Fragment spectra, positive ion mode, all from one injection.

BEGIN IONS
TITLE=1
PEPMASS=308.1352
136.0615 999
308.1384 116 C13H18N5O4+ precursor
137.0621 100
292.1400 43
86.0963 42 C5H12N+
110.0711 39
END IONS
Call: Ion formula probably C13H18N5O4+. Likely class: Purine nucleosides. Retention time: 3.2 min.
Chance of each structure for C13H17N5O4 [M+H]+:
CC1(C)OC2C(CO)OC(n3cnc4c(N)ncnc43)C2O1 (30%)
CC1(C)OCC2OC(n3cnc4c(N)ncnc43)C(O)C2O1 (6%)
C=CCOC1C(O)C(CO)OC1n1cnc2c(N)ncnc21 (6%)
C=CCOCC1OC(n2cnc3c(N)ncnc32)C(O)C1O (5%)
Nc1ncnc2c1ncn2C1OC(CO)C2OCCCOC21 (3%)
not listed (50%)

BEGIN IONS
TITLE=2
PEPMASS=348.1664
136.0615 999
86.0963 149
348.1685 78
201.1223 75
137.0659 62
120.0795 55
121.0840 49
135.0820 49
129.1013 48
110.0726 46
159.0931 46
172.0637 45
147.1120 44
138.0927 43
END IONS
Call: Fragments with one fitting formula: 136.0615 C5H6N5+, 86.0963 C5H12N+. Often a marker: 136.0615 (protonated adenine); isomers are possible. Ranked ion formulas (unconfirmed): C16H22N5O4+ (score 0.26, explains 65%). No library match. Retention time: 3.7 min.

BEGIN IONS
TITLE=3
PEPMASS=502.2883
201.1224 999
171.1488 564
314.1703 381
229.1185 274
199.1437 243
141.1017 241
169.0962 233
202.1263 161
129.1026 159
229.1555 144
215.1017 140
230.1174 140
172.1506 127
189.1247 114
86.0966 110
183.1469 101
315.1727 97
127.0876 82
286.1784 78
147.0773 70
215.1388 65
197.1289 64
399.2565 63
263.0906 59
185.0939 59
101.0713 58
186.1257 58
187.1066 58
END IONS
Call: Fragments with one fitting formula: 129.1026 C6H13N2O+, 101.0713 C4H9N2O+, 86.0966 C5H12N+. Formula: undetermined. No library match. Retention time: 3.7 min.

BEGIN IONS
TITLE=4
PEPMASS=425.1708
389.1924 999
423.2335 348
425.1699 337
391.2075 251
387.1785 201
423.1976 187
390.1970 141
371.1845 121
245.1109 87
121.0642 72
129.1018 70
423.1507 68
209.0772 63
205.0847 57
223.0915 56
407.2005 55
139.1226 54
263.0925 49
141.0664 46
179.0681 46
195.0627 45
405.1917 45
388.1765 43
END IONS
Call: Likely formula C20H31ClO6 ([M+Na]+, ion C20H31ClNaO6+). Retention time: 5.0 min.

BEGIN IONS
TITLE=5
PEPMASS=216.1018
121.0648 999 C8H9O+ (loss of C5H5NO)
103.0538 388 C8H7+ (loss of C5H7NO2)
91.0554 172
93.0690 158 C7H9+ (loss of C6H5NO2)
96.0442 154 C5H6NO+ (loss of C8H8O)
122.0668 110
104.0585 55
END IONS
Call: Likely formula C13H13NO2 ([M+H]+, ion C13H14NO2+). Retention time: 3.2 min.

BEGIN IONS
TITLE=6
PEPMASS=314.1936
238.1187 999
195.1119 254 C8H13N5O+•
210.1239 216 C10H16N3O2+ (loss of C2H8N4O)
314.1930 134 C12H24N7O3+ precursor
239.1217 134
271.1864 132
297.1671 111 C12H21N6O3+ (loss of NH3)
280.1404 108
168.0752 82
237.1348 68 C11H17N4O2+ (loss of CH7N3O)
167.1180 67 C9H15N2O+ (loss of C3H9N5O2)
98.0596 52 C5H8NO+
125.0707 51 C6H9N2O+ (loss of C6H15N5O2)
196.1164 48
112.0858 45
194.1286 42 C10H16N3O+ (loss of C2H8N4O2)
211.1284 39
254.1604 33
193.0978 33
192.9897 32
285.0044 32
220.9784 32
255.1429 30
141.0656 29
172.9781 28
229.0129 28
192.0299 27
253.1777 25
END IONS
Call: Ion formula probably C12H24N7O3+. Retention time: 0.9 min.
Chance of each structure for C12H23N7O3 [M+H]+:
NC(=O)NCCCC1NC(=O)C(CCCN=C(N)N)NC1=O (in silico) (18%)
not listed (82%)

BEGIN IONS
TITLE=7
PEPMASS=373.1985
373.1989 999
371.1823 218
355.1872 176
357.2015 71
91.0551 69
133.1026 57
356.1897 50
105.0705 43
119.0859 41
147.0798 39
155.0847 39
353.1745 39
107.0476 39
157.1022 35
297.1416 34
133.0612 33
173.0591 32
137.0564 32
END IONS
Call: Composition C20H30NaO5+; not identified further. Retention time: 5.1 min.

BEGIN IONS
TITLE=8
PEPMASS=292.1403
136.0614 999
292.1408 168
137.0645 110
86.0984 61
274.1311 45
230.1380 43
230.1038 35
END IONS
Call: Fragments with one fitting formula: 136.0614 C5H6N5+. Often a marker: 136.0614 (protonated adenine); isomers are possible. Ranked ion formulas (unconfirmed): C13H18N5O3+ (score 0.87, explains 64%). If right, neutral C13H17N5O3, [M+H]+. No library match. Retention time: 3.2 min.

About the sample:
The study covers: Ulva, Gracilaria, Asparagopsis, Halymenia
Instrument: maXis
Preparation in this study: 50% methanol/water extracts of dried seaweed; LC-MS/MS on a Bruker maXis qTOF.
Extract: 50% methanol/water
Material: seaweed thallus
Title: Macroalgae samples from Kona, HI
